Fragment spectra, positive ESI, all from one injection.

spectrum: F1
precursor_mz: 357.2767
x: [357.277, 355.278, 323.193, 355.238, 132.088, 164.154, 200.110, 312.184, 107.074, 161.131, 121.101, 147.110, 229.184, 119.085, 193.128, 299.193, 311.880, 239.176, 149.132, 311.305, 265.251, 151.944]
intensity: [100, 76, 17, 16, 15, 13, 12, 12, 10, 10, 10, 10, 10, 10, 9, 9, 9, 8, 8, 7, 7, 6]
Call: Small ions: 161.131 C12H17+, 149.132 C11H17+, 121.101 C9H13+, 119.085 C9H11+. Elutes at 13.4 min.

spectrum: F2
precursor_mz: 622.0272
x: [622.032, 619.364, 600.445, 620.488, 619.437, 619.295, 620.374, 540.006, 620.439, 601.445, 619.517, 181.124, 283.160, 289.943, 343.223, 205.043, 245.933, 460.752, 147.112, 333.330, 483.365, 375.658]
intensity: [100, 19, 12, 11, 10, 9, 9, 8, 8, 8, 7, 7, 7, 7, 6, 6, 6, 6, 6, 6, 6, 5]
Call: Small ions: 147.112 C6H15N2O2+. Elutes at 12.8 min.

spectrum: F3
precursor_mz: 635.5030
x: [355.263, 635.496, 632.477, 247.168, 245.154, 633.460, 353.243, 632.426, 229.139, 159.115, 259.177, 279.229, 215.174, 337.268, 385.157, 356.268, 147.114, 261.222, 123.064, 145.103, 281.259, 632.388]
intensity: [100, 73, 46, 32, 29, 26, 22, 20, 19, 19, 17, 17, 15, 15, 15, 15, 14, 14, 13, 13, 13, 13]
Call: Unassigned. Elutes at 12.5 min.

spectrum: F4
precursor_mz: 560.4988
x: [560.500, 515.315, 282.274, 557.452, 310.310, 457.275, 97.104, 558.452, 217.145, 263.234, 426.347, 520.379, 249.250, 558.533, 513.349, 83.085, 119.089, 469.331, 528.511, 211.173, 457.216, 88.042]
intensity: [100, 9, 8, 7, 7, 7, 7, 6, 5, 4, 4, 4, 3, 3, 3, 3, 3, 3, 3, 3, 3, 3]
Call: The ion is C34H67NNaO3+. This ion alone may not settle the call. Elutes at 13.7 min.

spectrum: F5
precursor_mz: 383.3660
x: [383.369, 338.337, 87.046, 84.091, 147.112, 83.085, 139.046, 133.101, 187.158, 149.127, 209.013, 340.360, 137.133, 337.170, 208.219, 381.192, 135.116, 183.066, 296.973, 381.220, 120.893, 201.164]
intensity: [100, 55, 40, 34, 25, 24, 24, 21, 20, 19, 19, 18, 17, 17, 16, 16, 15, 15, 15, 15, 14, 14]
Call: The ion is C28H47+. This scan alone may not settle the call. Elutes at 13.5 min.

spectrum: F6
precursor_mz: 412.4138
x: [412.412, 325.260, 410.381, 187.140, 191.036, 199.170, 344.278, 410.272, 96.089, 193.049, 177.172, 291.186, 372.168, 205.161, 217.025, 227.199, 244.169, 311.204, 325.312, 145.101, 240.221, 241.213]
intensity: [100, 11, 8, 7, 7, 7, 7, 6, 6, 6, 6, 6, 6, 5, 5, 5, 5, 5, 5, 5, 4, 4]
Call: Tentative composition C26H54NO2+. Elutes at 12.6 min.

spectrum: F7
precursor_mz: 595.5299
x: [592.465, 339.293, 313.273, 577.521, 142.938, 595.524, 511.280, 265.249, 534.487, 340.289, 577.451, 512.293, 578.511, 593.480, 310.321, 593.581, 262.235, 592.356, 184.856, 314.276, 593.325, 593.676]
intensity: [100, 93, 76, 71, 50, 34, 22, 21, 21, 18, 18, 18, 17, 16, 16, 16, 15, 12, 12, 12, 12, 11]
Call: The ion is C37H71O5+. This scan alone may not settle the call. Much of the strong signal is not assigned to this ion. Elutes at 13.2 min.

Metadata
Organism or sample type: Mus musculus
Instrument: maXis
This injection: material: feces; treatment: saline control
Data set: CalTech murine model autism study
MassIVE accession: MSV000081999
